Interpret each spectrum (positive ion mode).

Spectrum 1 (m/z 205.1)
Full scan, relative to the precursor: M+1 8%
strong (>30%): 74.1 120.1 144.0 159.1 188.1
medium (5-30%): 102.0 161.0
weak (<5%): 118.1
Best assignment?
Best ion formula, uncertain: C7H13N2O5+. This spectrum alone may not be enough to confirm it. RT = 467 s Collision energy 35.

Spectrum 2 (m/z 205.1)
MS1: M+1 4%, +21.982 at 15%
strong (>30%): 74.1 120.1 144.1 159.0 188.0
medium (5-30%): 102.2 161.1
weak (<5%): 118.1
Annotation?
Best ion formula, uncertain: C7H13N2O5+. This spectrum alone may not be enough to confirm it. RT = 468 s Collision energy 35.

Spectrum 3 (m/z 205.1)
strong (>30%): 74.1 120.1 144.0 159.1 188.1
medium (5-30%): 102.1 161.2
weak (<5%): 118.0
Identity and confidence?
Best ion formula, uncertain: C7H13N2O5+. This spectrum alone may not be enough to confirm it. The spectrum may be mixed. RT = 469 s Collision energy 35.

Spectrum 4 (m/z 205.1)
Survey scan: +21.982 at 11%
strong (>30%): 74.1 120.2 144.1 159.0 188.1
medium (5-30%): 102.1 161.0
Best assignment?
Best ion formula, uncertain: C7H13N2O5+. This spectrum alone may not be enough to confirm it. (p = 0.75). RT = 471 s Collision energy 35.

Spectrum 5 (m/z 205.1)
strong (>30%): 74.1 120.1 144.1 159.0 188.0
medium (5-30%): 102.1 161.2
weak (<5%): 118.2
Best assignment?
Best ion formula, uncertain: C7H13N2O5+. This spectrum alone may not be enough to confirm it. The spectrum may be mixed. RT = 472 s Collision energy 35.

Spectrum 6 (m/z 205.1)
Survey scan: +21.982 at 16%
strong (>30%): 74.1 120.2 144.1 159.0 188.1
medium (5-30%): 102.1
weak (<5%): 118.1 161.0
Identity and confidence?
Best ion formula, uncertain: C7H13N2O5+. This spectrum alone may not be enough to confirm it. RT = 474 s Collision energy 35.

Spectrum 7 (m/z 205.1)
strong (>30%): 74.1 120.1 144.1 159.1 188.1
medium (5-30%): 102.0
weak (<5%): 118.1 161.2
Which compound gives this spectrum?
Best ion formula, uncertain: C7H13N2O5+. This spectrum alone may not be enough to confirm it. The spectrum may be mixed. RT = 475 s Collision energy 35.

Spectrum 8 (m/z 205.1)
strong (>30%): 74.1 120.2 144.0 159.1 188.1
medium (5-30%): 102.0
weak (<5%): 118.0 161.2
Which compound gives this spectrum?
Best ion formula, uncertain: C7H13N2O5+. This spectrum alone may not be enough to confirm it. The spectrum may be mixed. RT = 477 s Collision energy 35.

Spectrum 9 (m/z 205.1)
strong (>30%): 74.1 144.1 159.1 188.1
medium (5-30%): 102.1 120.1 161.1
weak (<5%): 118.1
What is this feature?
Best ion formula, uncertain: C7H13N2O5+. This spectrum alone may not be enough to confirm it. RT = 480 s Collision energy 35.

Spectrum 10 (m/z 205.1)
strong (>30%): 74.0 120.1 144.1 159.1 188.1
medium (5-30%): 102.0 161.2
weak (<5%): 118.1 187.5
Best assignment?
Best ion formula, uncertain: C7H13N2O5+. This spectrum alone may not be enough to confirm it. RT = 485 s Collision energy 35.

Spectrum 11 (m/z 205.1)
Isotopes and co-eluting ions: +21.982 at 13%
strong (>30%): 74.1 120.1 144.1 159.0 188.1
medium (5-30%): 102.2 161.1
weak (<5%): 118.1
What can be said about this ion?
Best ion formula, uncertain: C7H13N2O5+. This spectrum alone may not be enough to confirm it. RT = 588 s Collision energy 35.

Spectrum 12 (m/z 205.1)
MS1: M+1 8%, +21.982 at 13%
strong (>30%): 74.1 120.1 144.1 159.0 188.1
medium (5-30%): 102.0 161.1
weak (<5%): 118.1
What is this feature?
Best ion formula, uncertain: C7H13N2O5+. This spectrum alone may not be enough to confirm it. RT = 590 s Collision energy 35.

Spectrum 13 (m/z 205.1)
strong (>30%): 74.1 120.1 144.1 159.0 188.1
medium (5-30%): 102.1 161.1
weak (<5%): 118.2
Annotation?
Best ion formula, uncertain: C7H13N2O5+. This spectrum alone may not be enough to confirm it. The spectrum may be mixed. RT = 591 s Collision energy 35.

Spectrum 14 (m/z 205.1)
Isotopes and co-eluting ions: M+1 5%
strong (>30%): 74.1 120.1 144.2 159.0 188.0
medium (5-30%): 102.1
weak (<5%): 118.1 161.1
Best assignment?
Best ion formula, uncertain: C7H13N2O5+. This spectrum alone may not be enough to confirm it. RT = 594 s Collision energy 35.

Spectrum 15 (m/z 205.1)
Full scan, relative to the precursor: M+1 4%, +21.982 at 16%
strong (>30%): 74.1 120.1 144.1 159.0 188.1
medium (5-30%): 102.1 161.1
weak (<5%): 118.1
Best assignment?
Best ion formula, uncertain: C7H13N2O5+. This spectrum alone may not be enough to confirm it. RT = 596 s Collision energy 35.

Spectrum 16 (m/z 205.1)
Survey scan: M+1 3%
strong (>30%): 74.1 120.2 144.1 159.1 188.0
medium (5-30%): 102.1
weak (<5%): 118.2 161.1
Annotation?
Best ion formula, uncertain: C7H13N2O5+. This spectrum alone may not be enough to confirm it. RT = 597 s Collision energy 35.

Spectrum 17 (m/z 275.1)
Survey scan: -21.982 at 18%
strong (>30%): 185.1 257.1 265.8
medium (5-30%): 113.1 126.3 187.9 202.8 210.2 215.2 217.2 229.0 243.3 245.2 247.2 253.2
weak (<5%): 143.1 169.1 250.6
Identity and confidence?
Best ion formula, uncertain: C12H19O7+. This spectrum alone may not be enough to confirm it. RT = 806 s Collision energy 35.

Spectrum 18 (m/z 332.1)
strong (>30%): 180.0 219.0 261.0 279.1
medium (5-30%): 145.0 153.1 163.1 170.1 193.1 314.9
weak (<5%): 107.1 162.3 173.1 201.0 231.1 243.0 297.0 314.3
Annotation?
Best ion formula, uncertain: C14H22NO8+. This spectrum alone may not be enough to confirm it. RT = 1115 s Collision energy 35.

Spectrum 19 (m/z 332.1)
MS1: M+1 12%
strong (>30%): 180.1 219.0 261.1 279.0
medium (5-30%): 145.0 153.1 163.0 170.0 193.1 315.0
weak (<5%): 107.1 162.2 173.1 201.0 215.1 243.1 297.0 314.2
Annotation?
Best ion formula, uncertain: C14H22NO8+. This spectrum alone may not be enough to confirm it. RT = 1121 s Collision energy 35.

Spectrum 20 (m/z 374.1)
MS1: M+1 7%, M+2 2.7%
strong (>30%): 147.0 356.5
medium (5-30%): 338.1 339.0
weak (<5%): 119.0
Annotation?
Best ion formula, uncertain: C15H20NO10+. This spectrum alone may not be enough to confirm it. RT = 1203 s Collision energy 35.

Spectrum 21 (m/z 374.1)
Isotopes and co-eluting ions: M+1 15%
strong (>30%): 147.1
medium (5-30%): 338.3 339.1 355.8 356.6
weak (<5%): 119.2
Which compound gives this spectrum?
Best ion formula, uncertain: C15H20NO10+. This spectrum alone may not be enough to confirm it. RT = 1208 s Collision energy 35.

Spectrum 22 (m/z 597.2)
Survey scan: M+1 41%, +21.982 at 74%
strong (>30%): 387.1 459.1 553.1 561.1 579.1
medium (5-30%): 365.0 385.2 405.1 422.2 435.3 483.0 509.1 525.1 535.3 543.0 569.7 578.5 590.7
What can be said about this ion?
Best ion formula, uncertain: C27H33O15+. This spectrum alone may not be enough to confirm it. RT = 1408 s Collision energy 35.

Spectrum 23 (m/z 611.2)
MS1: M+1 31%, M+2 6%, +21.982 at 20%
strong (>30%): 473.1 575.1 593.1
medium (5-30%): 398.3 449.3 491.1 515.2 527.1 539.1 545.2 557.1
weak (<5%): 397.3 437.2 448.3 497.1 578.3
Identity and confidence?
Best ion formula, uncertain: C27H31O16+. This spectrum alone may not be enough to confirm it. RT = 1412 s Collision energy 35.

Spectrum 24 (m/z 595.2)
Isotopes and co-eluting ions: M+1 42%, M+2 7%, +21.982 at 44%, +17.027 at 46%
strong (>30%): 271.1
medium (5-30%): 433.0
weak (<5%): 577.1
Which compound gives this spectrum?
Best ion formula, uncertain: C27H31O15+. This spectrum alone may not be enough to confirm it. (p = 0.74). RT = 1479 s Collision energy 35.

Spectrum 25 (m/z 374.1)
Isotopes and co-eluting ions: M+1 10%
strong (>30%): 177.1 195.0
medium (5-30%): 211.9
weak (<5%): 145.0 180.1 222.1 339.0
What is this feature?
Best ion formula, uncertain: C16H24NO9+. This spectrum alone may not be enough to confirm it. (p = 0.62). RT = 1481 s Collision energy 35.

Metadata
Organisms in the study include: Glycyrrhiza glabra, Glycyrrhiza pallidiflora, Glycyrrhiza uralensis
MS platform: LTQ-FT (Thermo Fisher Scientific)
Sample metadata: organism: Glycyrrhiza uralensis; isolate: KDRI2022_SE34_GU0001; tissue: leaf
Data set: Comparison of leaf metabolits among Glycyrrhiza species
